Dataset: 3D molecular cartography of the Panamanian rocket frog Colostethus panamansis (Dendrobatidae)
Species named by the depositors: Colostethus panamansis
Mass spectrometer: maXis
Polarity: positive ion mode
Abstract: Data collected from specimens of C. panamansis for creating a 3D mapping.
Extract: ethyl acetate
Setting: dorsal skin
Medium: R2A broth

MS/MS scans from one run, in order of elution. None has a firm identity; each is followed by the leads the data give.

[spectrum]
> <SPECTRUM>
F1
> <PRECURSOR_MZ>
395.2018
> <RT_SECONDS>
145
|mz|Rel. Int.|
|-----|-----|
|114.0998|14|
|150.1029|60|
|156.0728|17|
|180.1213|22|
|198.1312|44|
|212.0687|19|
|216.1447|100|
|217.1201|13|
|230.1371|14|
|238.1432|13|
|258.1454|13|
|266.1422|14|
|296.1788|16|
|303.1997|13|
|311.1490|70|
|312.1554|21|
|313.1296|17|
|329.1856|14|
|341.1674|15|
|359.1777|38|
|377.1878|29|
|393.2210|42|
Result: Neutral losses: H2O to 377.1878, 2 H2O to 359.1777, 3 H2O to 341.1674. Ranked ion formulas (unconfirmed): C20H31N2O4S+, score 0.11. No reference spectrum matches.

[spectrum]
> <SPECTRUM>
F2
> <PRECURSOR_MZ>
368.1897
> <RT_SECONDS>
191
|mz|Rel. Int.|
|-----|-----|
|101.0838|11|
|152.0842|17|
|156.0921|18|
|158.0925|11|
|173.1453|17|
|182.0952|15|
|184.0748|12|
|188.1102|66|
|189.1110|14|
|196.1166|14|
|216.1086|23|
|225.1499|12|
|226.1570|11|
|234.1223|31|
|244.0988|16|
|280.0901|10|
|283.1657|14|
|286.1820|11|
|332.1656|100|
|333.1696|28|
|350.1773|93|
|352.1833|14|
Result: Neutral losses: H2O to 350.1773, 2 H2O to 332.1656. No confident formula. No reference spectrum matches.

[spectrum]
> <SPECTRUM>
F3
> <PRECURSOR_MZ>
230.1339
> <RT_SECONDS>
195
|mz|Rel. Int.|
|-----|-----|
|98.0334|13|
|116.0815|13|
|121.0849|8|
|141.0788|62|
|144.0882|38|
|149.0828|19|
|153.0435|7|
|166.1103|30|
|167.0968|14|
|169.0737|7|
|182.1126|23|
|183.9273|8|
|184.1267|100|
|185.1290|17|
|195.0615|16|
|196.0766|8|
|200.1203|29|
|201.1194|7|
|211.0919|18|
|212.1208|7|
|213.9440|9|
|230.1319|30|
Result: Neutral losses: CH2O2 to 184.1267. Fragments with one fitting formula: 121.0849 C5H13O3+. No confident formula. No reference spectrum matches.

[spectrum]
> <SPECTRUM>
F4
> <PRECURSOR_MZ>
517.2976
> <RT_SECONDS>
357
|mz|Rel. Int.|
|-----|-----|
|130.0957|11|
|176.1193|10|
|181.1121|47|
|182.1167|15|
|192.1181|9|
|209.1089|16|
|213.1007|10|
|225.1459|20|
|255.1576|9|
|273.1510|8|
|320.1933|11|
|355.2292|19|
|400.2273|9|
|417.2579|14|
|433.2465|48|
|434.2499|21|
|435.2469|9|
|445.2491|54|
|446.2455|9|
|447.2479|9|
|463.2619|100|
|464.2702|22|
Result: Neutral losses: 3 H2O to 463.2619. Fragments with one fitting formula: 130.0957 C5H12N3O+. No confident formula. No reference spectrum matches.

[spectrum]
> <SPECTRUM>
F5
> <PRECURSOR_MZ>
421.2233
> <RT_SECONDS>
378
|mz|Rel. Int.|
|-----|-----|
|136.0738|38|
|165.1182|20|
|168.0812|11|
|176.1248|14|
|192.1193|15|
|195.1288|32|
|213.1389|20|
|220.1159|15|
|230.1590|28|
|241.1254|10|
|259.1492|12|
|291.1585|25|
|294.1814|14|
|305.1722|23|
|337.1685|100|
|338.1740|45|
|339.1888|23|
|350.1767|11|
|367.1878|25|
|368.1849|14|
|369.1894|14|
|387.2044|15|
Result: Neutral losses: 3 H2O to 367.1878. No confident formula. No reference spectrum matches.

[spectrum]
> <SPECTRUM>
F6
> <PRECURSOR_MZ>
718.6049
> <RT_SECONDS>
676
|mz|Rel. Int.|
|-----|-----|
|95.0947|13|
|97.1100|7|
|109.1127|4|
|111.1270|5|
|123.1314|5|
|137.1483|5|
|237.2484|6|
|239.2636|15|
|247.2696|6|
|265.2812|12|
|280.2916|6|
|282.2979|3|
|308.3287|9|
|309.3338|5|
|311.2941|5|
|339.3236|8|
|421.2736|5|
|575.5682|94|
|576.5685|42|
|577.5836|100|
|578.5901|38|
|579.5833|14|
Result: Neutral losses: C2H8NO4P to 577.5836. Ranked ion formulas (unconfirmed): C41H85NO6P+, score 0.09. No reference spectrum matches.

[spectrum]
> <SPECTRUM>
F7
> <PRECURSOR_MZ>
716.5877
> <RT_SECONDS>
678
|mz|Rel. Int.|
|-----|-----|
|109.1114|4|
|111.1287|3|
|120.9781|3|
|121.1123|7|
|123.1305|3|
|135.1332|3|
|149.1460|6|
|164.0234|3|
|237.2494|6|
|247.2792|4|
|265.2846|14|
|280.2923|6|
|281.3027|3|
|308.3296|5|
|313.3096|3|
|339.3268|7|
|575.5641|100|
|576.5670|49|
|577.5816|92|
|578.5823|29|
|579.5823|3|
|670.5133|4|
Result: Neutral losses: C2H8NO4P to 575.5641. Ranked ion formulas (unconfirmed): C41H83NO6P+, score 0.11. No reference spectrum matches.

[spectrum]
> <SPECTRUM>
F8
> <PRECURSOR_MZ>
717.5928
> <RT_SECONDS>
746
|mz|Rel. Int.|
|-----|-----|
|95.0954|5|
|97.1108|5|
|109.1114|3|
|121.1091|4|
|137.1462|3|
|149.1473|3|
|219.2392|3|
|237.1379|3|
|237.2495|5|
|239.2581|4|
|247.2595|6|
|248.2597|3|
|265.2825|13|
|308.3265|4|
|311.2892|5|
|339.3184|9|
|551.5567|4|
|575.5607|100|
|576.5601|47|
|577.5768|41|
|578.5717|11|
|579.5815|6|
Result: A weak lead: PE-Cer 38:1;O2, C40H81N2O6P, [M+H]+.

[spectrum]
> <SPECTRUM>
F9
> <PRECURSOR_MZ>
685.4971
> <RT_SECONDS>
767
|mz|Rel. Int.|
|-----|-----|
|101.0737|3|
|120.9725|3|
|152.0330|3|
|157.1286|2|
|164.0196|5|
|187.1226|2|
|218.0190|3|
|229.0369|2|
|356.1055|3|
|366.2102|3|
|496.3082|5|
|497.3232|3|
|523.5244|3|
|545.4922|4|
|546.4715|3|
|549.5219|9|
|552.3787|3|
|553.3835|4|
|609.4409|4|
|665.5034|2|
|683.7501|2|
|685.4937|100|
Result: Ranked ion formulas (unconfirmed): C35H70N2NaO9+, score 0.09. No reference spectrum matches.

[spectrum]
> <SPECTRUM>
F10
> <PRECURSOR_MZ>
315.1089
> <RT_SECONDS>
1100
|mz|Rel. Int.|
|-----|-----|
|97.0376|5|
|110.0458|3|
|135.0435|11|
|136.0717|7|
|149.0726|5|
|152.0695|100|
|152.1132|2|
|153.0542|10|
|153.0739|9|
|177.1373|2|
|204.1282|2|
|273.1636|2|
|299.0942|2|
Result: Neutral losses: C6H10O5 to 153.0542, C6H12O6 to 135.0435. No confident formula. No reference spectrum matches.

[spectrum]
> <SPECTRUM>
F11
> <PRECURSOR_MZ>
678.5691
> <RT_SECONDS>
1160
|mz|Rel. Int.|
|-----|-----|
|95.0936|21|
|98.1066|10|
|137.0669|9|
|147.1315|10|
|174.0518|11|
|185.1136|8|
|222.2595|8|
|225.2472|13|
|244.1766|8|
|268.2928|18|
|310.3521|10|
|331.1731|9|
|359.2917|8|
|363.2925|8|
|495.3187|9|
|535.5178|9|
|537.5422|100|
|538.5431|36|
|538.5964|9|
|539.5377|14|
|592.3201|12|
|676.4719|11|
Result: Ranked ion formulas (unconfirmed): C41H76NO6+, score 0.12. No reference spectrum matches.

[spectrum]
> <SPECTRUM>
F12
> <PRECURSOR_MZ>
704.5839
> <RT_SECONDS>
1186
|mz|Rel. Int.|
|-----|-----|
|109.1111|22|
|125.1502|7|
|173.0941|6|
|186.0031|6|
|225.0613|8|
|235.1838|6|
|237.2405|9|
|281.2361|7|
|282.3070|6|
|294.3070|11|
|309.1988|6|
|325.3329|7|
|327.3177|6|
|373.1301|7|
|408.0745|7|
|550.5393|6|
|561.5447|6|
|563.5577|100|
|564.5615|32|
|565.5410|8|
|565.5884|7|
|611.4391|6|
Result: Tentative composition C43H78NO6+.
Annotated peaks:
m/z 173.0941 C12H13O+
m/z 186.0031 C6H4NO6+
m/z 550.5393 C39H68N+
m/z 561.5447 C41H69+
m/z 563.5577 C41H71+

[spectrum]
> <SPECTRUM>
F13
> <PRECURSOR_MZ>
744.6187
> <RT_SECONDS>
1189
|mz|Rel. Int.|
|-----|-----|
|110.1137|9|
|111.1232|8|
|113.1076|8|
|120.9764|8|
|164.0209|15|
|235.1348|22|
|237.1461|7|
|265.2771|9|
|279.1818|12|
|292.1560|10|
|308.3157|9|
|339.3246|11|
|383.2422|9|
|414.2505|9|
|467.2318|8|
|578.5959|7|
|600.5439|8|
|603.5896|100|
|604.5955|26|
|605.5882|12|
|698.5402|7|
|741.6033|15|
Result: Fragments with one fitting formula: 113.1076 C6H13N2+. No confident formula. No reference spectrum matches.

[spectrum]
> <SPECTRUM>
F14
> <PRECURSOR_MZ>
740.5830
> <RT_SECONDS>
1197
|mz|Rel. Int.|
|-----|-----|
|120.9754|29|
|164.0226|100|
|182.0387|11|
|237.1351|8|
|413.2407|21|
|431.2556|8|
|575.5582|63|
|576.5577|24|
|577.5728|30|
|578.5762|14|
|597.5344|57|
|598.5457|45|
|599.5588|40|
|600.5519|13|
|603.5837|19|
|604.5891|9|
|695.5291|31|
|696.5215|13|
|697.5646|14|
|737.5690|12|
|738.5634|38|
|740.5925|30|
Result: Neutral losses: C2H7N to 695.5291, C2H8NO4P to 599.5588. No confident formula. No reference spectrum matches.
